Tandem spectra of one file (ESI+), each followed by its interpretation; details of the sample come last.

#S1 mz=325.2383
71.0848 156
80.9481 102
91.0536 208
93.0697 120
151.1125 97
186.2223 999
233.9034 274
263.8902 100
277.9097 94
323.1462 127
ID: Low-mass fragments fit 151.1125 C10H15O+, 93.0697 C7H9+, 91.0536 C7H7+, 71.0848 C5H11+. Often a marker: 91.0536 (benzyl or tropylium); isomers are possible. Eluted at 2592 s.

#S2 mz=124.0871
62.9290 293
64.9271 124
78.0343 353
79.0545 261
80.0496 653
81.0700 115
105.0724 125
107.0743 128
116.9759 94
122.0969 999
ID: C6H10N3+; most likely C6H9N3 as [M+H]+. No structure assigned. Eluted at 2596 s.

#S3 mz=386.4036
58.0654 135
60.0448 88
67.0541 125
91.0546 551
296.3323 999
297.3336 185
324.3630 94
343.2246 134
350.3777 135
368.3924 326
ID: Losses from the precursor: H2O to 368.3924. Low-mass fragments fit 91.0546 C7H7+, 67.0541 C5H7+, 60.0448 C2H6NO+, 58.0654 C3H8N+. Often a marker: 91.0546 (benzyl or tropylium); isomers are possible. Eluted at 2597 s.

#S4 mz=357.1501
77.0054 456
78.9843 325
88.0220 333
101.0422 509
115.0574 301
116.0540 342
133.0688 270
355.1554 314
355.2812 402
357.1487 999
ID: Unknown. Eluted at 2598 s.

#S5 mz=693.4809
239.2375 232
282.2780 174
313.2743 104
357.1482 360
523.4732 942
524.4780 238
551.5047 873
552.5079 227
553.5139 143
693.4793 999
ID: Unassigned. Eluted at 2603 s.

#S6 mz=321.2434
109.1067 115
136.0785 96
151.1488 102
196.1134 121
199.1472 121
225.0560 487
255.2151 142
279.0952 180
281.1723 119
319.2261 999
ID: Best ion formula, uncertain: C20H33O3+. Eluted at 2607 s.

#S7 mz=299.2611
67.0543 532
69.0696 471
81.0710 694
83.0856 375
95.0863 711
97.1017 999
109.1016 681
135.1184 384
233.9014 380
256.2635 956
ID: Low-mass fragments fit 97.1017 C7H13+, 95.0863 C7H11+, 83.0856 C6H11+, 81.0710 C6H9+, 69.0696 C5H9+, 67.0543 C5H7+. Eluted at 2608 s.

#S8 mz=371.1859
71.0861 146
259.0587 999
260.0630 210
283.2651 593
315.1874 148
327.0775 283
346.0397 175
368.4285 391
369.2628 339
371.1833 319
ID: Low-mass fragments fit 71.0861 C5H11+. Eluted at 2610 s.

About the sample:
Acquired on: maXis
Run details: run type: blank
Title: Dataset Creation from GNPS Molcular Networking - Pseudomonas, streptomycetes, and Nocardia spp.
